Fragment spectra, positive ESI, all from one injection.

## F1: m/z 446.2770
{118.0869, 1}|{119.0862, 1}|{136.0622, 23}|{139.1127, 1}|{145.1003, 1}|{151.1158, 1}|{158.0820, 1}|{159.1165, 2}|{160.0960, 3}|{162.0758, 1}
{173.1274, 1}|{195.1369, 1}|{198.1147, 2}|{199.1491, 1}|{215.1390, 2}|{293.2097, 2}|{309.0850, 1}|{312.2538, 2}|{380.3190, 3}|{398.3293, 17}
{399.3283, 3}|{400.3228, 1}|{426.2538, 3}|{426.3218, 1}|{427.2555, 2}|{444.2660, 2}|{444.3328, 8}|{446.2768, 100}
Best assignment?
Small ions: 159.1165 C12H15+, 158.0820 C7H12NO3+, 139.1127 C9H15O+, 136.0622 C5H6N5+, 119.0862 C9H11+. No confident formula. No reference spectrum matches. Observed at 293 s.

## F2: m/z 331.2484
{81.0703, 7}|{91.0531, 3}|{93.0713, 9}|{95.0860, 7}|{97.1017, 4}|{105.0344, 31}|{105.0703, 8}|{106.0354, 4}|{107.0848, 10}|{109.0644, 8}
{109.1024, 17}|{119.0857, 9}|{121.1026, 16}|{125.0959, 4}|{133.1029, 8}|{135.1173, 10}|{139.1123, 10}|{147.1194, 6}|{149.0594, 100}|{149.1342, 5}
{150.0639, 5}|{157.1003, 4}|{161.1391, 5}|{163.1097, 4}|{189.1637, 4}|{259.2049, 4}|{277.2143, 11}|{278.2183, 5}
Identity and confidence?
Tentative composition C18H35O5+. Estimated probability 0.51. Observed at 300 s.
Peak assignments: 81.0703: C6H9+; 95.0860: C7H11+; 97.1017: C7H13+; 105.0344: C7H5O+; 105.0703: C8H9+; 107.0848: C8H11+; 109.0644: C7H9O+; 119.0857: C9H11+; 135.1173: C10H15+; 139.1123: C9H15O+; 149.0594: C9H9O2+

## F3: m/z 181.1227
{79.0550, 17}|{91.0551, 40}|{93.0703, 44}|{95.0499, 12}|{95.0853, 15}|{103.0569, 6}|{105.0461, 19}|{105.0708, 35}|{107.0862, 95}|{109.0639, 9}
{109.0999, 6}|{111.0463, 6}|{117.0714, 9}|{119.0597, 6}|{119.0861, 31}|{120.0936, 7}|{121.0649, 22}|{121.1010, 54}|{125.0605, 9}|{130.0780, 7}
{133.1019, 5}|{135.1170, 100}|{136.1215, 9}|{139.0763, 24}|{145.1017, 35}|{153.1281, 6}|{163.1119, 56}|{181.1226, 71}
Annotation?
Likely Dihydroactinidiolide, CC1(C)CCCC2(C)OC(=O)C=C12 (C11H16O2, [M+H]+). Class: Benzofurans. Estimated probability 0.81. Observed at 310 s.
Ranked candidates for C11H16O2 [M+H]+: Dihydroactinidiolide, CC1(C)CCCC2(C)OC(=O)C=C12, p=0.81; not listed, p=0.19
Peak assignments: 79.0550: C6H7+; 91.0551: C7H7+ (C4H10O2 lost); 93.0703: C7H9+ (C4H8O2 lost); 95.0499: C6H7O+ (C5H10O lost); 95.0853: C7H11+ (C4H6O2 lost); 105.0708: C8H9+ (C3H8O2 lost); 107.0862: C8H11+ (C3H6O2 lost); 119.0861: C9H11+ (C2H6O2 lost); 121.0649: C8H9O+ (C3H8O lost); 121.1010: C9H13+ (C2H4O2 lost); 125.0605: C7H9O2+ (C4H8 lost); 133.1019: C10H13+ (CH4O2 lost); 135.1170: C10H15+ (CH2O2 lost); 139.0763: C8H11O2+ (C3H6 lost); 145.1017: C11H13+ (2 H2O lost); 153.1281: C10H17O+ (CO lost); 163.1119: C11H15O+ (H2O lost); 181.1226: C11H17O2+ (precursor)

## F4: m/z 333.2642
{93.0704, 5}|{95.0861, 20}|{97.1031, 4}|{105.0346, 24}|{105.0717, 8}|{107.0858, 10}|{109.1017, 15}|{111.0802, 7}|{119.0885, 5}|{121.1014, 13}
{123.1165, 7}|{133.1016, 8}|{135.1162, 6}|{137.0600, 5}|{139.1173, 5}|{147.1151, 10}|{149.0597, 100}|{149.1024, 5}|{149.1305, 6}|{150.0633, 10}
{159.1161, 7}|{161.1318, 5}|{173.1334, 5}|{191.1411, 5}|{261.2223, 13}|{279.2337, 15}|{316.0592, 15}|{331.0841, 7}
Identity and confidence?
Likely formula C18H36O5 ([M+H]+, ion C18H37O5+). Observed at 310 s.

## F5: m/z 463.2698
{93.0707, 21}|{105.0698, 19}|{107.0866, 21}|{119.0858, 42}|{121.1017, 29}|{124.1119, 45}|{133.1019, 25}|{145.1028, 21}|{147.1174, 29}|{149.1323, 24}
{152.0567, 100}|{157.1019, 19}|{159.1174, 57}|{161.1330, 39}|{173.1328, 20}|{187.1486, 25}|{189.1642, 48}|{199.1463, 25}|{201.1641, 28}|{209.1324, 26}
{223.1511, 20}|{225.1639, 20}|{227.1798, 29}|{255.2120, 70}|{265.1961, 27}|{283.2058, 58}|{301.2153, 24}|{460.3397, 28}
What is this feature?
Tentative composition C26H39O7+. Estimated probability 0.50. Observed at 318 s.
Peak assignments: 93.0707: C7H9+; 105.0698: C8H9+; 107.0866: C8H11+; 119.0858: C9H11+; 121.1017: C9H13+; 133.1019: C10H13+; 147.1174: C11H15+; 149.1323: C11H17+; 157.1019: C12H13+; 159.1174: C12H15+; 161.1330: C12H17+; 173.1328: C13H17+; 187.1486: C14H19+; 189.1642: C14H21+; 201.1641: C15H21+; 209.1324: C16H17+; 225.1639: C17H21+; 227.1798: C17H23+; 255.2120: C19H27+; 265.1961: C20H25+; 283.2058: C20H27O+

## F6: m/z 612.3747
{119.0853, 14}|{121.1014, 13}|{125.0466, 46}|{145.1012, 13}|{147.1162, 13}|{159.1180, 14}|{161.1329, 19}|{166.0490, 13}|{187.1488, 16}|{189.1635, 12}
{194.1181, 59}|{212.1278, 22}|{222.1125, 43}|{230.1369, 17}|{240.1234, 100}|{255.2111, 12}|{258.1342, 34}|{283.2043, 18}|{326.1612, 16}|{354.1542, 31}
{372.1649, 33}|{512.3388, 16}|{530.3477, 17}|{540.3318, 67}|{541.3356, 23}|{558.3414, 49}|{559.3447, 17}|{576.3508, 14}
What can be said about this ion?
Small ions: 161.1329 C12H17+, 145.1012 C11H13+, 121.1014 C9H13+, 119.0853 C9H11+. No confident formula. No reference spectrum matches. Observed at 327 s.

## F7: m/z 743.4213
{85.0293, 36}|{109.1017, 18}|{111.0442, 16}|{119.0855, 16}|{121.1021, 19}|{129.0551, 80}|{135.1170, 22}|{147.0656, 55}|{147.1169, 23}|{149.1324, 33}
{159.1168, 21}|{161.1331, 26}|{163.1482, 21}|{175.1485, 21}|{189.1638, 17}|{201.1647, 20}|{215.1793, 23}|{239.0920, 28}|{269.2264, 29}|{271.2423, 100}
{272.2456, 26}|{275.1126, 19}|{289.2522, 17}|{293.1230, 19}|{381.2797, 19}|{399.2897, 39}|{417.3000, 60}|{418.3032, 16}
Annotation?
Likely formula C38H62O14 ([M+H]+, ion C38H63O14+). Class: Prenol lipids. Estimated probability 0.77. Observed at 340 s.
Peak assignments: 85.0293: C4H5O2+; 109.1017: C8H13+; 111.0442: C6H7O2+; 119.0855: C9H11+; 121.1021: C9H13+; 129.0551: C6H9O3+; 135.1170: C10H15+; 147.0656: C6H11O4+; 147.1169: C11H15+; 149.1324: C11H17+; 159.1168: C12H15+; 161.1331: C12H17+; 163.1482: C12H19+; 175.1485: C13H19+; 189.1638: C14H21+; 201.1647: C15H21+; 215.1793: C16H23+; 239.0920: C12H15O5+; 269.2264: C20H29+; 271.2423: C20H31+; 275.1126: C12H19O7+; 289.2522: C20H33O+; 293.1230: C12H21O8+; 381.2797: C26H37O2+; 399.2897: C26H39O3+; 417.3000: C26H41O4+

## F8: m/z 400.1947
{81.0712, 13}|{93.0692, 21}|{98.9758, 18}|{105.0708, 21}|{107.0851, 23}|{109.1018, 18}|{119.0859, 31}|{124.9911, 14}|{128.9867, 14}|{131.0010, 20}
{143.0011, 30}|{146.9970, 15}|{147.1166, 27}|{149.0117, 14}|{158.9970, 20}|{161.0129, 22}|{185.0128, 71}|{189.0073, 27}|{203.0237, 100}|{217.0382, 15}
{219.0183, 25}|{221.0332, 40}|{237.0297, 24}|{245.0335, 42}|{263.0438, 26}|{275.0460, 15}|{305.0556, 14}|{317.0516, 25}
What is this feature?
Small ions: 147.1166 C11H15+, 119.0859 C9H11+, 109.1018 C8H13+, 107.0851 C8H11+. No confident formula. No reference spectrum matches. Observed at 340 s.

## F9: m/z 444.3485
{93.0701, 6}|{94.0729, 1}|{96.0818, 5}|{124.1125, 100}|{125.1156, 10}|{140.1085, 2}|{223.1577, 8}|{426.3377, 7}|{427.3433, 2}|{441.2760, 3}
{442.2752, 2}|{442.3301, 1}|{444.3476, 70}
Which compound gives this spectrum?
Tentative formulas, best first: C28H46NO3+ (score 0.93, explains 57%). If right, neutral C28H45NO3, [M+H]+. Assuming C28H46NO3+: assigned ions: 426.3377 C28H44NO2+, 124.1125 C8H14N+, 96.0818 C6H10N+, 93.0701 C7H9+. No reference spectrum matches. Observed at 374 s.

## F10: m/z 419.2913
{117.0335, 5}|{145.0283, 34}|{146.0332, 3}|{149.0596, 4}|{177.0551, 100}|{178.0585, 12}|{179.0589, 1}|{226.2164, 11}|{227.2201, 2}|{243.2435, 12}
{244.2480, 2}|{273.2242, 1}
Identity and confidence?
Likely formula C24H38N2O4 ([M+H]+, ion C24H39N2O4+). Estimated probability 0.84. Observed at 375 s.
Peak assignments: 117.0335: C8H5O+; 145.0283: C9H5O2+; 177.0551: C10H9O3+; 226.2164: C14H28NO+; 243.2435: C14H31N2O+

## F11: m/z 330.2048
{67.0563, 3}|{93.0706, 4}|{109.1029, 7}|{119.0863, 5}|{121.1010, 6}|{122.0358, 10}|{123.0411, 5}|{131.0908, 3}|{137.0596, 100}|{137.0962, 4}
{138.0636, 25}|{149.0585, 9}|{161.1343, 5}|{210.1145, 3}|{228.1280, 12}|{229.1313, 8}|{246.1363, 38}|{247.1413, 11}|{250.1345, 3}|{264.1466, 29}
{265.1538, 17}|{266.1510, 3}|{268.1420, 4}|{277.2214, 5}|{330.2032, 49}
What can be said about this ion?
Small ions: 121.1010 C9H13+, 119.0863 C9H11+. No confident formula. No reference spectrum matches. Observed at 387 s.

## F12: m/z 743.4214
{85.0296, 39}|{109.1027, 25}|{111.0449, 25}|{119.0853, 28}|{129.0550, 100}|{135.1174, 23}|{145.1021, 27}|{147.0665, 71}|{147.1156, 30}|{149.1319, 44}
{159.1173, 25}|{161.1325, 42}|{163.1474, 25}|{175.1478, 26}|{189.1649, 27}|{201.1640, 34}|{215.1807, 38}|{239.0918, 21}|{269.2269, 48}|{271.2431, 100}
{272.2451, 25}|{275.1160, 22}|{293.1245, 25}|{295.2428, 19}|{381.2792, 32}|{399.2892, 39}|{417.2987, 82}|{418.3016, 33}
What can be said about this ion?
Likely formula C38H62O14 ([M+H]+, ion C38H63O14+). Class: Prenol lipids. Estimated probability 0.77. Observed at 393 s.
Peak assignments: 111.0449: C6H7O2+; 119.0853: C9H11+; 129.0550: C6H9O3+; 135.1174: C10H15+; 145.1021: C11H13+; 149.1319: C11H17+; 159.1173: C12H15+; 161.1325: C12H17+; 175.1478: C13H19+; 189.1649: C14H21+; 201.1640: C15H21+; 215.1807: C16H23+; 239.0918: C12H15O5+; 269.2269: C20H29+; 271.2431: C20H31+; 293.1245: C12H21O8+; 295.2428: C22H31+; 381.2792: C26H37O2+; 399.2892: C26H39O3+

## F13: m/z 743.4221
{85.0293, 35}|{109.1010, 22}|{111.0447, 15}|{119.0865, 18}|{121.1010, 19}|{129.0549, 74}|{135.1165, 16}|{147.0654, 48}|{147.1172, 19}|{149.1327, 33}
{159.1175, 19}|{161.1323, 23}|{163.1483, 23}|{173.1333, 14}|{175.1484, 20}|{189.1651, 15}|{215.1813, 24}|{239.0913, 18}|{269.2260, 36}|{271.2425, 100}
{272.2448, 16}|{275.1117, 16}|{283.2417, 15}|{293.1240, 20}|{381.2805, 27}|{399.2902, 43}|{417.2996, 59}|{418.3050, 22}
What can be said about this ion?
Likely formula C38H62O14 ([M+H]+, ion C38H63O14+). Class: Prenol lipids. Estimated probability 0.77. Observed at 396 s.
Peak assignments: 85.0293: C4H5O2+; 109.1010: C8H13+; 111.0447: C6H7O2+; 119.0865: C9H11+; 121.1010: C9H13+; 129.0549: C6H9O3+; 135.1165: C10H15+; 147.0654: C6H11O4+; 147.1172: C11H15+; 149.1327: C11H17+; 159.1175: C12H15+; 161.1323: C12H17+; 163.1483: C12H19+; 173.1333: C13H17+; 175.1484: C13H19+; 189.1651: C14H21+; 239.0913: C12H15O5+; 269.2260: C20H29+; 271.2425: C20H31+; 283.2417: C21H31+; 293.1240: C12H21O8+; 381.2805: C26H37O2+; 399.2902: C26H39O3+; 417.2996: C26H41O4+

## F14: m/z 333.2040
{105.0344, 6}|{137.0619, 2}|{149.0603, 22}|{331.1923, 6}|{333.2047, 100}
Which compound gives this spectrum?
Tentative composition C18H30NaO4+. Estimated probability 0.76. Observed at 416 s.
Ranked candidates for C18H30O4 [M+Na]+: Hygrophorone C12, CCCCCCCCCCCCC(=O)C1(O)C(=O)C=CC1O, p=0.12; 2-dodecanoyl-3,4-dihydroxycyclohex-2-en-1-one, CCCCCCCCCCCC(=O)C1=C(O)C(O)CCC1=O, p=0.03; not listed, p=0.85
Peak assignments: 105.0344: C7H5O+; 149.0603: C9H9O2+; 333.2047: C18H30NaO4+ (precursor)

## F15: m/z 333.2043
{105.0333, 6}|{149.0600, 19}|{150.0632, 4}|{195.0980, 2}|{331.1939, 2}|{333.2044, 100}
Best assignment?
Tentative composition C18H30NaO4+. A better scan would help confirm this. Estimated probability 0.74. Observed at 417 s.
Peak assignments: 105.0333: C7H5O+; 149.0600: C9H9O2+; 333.2044: C18H30NaO4+ (precursor)

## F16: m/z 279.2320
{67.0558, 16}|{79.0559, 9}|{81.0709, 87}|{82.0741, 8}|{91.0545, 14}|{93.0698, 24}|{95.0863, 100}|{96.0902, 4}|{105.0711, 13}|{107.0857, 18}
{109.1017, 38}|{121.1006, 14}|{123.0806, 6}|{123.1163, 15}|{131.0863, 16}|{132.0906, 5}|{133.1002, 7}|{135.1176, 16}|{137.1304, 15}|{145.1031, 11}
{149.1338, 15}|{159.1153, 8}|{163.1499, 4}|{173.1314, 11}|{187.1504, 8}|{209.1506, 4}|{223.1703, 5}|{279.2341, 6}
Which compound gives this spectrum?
The ion is C18H31O2+. Class: Fatty Acyls. A better scan would help confirm this. Estimated probability 0.98. Observed at 424 s.
Peak assignments: 81.0709: C6H9+; 91.0545: C7H7+; 93.0698: C7H9+; 95.0863: C7H11+; 105.0711: C8H9+; 107.0857: C8H11+; 109.1017: C8H13+; 121.1006: C9H13+; 123.0806: C8H11O+; 123.1163: C9H15+; 131.0863: C10H11+; 135.1176: C10H15+; 223.1703: C14H23O2+ (C4H8 lost); 279.2341: C18H31O2+ (precursor)

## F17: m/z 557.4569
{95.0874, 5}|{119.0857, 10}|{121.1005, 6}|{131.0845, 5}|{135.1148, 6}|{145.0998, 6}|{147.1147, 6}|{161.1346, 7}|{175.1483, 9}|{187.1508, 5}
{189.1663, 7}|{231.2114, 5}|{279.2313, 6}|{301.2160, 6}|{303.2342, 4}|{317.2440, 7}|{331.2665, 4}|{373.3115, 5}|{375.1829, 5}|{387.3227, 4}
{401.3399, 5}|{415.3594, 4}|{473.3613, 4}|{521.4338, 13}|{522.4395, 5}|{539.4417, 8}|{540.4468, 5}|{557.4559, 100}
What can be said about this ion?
Tentative composition C36H61O4+. This spectrum alone may not be enough to confirm it. Observed at 427 s.

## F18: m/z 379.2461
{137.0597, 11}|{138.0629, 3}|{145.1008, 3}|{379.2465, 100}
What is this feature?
Tentative composition C20H36NaO5+. Class: Prenol lipids. Estimated probability 0.65. Observed at 429 s.
Ranked candidates for C20H36O5 [M+Na]+: PGF1alpha (LMFA03010137), CCCCCC(O)C=CC1C(O)CC(O)C1CCCCCCC(=O)O, p=0.27; not listed, p=0.73
Peak assignments: 137.0597: C8H9O2+; 145.1008: C11H13+; 379.2465: C20H36NaO5+ (precursor)

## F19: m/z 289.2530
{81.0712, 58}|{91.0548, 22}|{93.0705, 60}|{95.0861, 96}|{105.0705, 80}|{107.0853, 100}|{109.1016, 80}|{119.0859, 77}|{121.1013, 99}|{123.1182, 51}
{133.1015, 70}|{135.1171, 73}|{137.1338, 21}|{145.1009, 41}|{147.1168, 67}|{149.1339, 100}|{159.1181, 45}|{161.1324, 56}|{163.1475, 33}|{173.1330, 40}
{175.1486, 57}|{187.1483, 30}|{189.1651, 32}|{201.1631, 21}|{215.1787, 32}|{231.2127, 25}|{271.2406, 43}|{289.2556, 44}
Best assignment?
The ion is C20H33O+. Estimated probability 1.00. Observed at 433 s.
Peak assignments: 91.0548: C7H7+; 93.0705: C7H9+; 95.0861: C7H11+; 105.0705: C8H9+; 107.0853: C8H11+; 109.1016: C8H13+; 119.0859: C9H11+; 121.1013: C9H13+; 133.1015: C10H13+; 135.1171: C10H15+; 145.1009: C11H13+; 147.1168: C11H15+; 159.1181: C12H15+; 161.1324: C12H17+; 163.1475: C12H19+; 173.1330: C13H17+; 175.1486: C13H19+; 187.1483: C14H19+; 189.1651: C14H21+; 289.2556: C20H33O+ (precursor)

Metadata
Source given for the study: food metagenome
Mass spectrometer: maXis
Preparation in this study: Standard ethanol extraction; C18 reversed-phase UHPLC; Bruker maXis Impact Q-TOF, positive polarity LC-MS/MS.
Extract: ethanol
Method: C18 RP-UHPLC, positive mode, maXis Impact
Material: grape
Title: GFOP - Food - Plate12 fruit vegetable
Keywords: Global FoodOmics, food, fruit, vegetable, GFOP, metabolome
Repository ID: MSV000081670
